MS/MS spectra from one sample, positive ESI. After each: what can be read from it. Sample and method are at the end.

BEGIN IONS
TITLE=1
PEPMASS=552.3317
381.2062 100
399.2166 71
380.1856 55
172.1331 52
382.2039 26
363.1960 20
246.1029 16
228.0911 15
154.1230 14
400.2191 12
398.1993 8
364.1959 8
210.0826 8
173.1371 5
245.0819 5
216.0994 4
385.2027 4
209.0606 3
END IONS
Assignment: Tentative formulas, best first: C26H51NO9P+ (95% of fragment height). RT 60 s.

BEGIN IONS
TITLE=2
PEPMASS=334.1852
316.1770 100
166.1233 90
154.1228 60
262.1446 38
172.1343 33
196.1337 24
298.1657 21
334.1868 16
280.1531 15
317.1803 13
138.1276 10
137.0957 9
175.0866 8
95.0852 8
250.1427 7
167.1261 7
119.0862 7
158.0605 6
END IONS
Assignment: Ion C15H28NO7+, likely [M+H]+ of C15H27NO7; structure open. RT 62 s.
Fragment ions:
- 334.1868 precursor
- 316.1770 C15H26NO6+ loss of H2O
- 298.1657 C15H24NO5+ loss of 2 H2O
- 262.1446 C15H20NO3+ loss of H8O4
- 250.1427 C14H20NO3+ loss of CH8O4
- 196.1337 C11H18NO2+
- 172.1343 C9H18NO2+
- 166.1233 C10H16NO+
- 158.0605 C10H8NO+
- 154.1228 C9H16NO+
- 138.1276 C9H16N+
- 137.0957 C9H13O+
- 119.0862 C9H11+
- 95.0852 C7H11+

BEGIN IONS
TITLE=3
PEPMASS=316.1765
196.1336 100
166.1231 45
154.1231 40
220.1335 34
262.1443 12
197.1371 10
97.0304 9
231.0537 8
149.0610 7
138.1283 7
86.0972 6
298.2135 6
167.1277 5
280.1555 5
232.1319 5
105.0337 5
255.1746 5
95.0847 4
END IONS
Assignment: Ion C15H26NO6+, likely [M+H]+ of C15H25NO6; structure open. RT 204 s.
Fragment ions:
- 280.1555 C15H22NO4+ loss of 2 H2O
- 262.1443 C15H20NO3+ loss of 3 H2O
- 220.1335 C13H18NO2+ loss of C2H8O4
- 196.1336 C11H18NO2+
- 166.1231 C10H16NO+
- 154.1231 C9H16NO+
- 149.0610 C9H9O2+
- 138.1283 C9H16N+
- 105.0337 C7H5O+
- 97.0304 C5H5O2+
- 95.0847 C7H11+
- 86.0972 C5H12N+

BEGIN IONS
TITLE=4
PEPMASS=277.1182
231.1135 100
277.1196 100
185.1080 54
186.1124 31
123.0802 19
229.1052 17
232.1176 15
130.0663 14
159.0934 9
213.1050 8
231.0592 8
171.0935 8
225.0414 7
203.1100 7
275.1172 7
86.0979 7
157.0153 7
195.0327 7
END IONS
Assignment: Ion C14H17N2O4+, likely [M+H]+ of C14H16N2O4; structure open. RT 204 s.
Fragment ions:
- 231.1135 C13H15N2O2+ loss of CH2O2
- 213.1050 C13H13N2O+ loss of CH2O2 + H2O
- 185.1080 C12H13N2+ loss of C2H4O4
- 171.0935 C11H11N2+
- 159.0934 C10H11N2+
- 130.0663 C9H8N+
- 123.0802 C8H11O+
- 86.0979 C5H12N+

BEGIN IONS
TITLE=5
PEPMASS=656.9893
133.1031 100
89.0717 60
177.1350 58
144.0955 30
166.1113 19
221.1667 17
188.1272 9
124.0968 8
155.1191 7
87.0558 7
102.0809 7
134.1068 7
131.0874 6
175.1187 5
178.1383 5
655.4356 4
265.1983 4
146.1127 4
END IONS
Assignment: Low-mass fragments fit 89.0717 C3H9N2O+, 87.0558 C3H7N2O+. RT 281 s.

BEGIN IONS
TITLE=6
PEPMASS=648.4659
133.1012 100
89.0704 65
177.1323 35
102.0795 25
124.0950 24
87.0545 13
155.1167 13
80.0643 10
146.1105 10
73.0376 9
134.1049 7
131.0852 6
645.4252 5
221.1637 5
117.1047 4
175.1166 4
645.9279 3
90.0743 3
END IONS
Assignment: Low-mass fragments fit 89.0704 C3H9N2O+, 87.0545 C3H7N2O+. RT 282 s.

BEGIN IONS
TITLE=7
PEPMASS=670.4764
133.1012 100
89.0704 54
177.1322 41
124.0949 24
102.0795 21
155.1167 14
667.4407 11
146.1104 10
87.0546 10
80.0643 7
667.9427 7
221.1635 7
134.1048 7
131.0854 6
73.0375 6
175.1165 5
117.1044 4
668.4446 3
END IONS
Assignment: Low-mass fragments fit 89.0704 C3H9N2O+, 87.0546 C3H7N2O+. RT 282 s.

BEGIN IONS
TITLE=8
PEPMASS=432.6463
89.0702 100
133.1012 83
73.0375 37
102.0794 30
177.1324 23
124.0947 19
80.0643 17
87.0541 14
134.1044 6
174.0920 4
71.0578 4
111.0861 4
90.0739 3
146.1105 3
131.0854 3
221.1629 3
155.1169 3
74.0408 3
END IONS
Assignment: Low-mass fragments fit 89.0702 C3H9N2O+, 87.0541 C3H7N2O+. RT 282 s.

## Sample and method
Organism: Homo sapiens
Mass spectrometer: maXis
Preparation in this study: Dry fecal swabs extracted with 90% ethanol, resuspended in 50% methanol; internal standards sulfonamides; C18 reverse-phase UHPLC, Bruker maXis Impact HD, positive ESI.
Material: feces (swab extract)
Method: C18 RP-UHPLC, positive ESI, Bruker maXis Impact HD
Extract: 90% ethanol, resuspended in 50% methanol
Title: feeding study
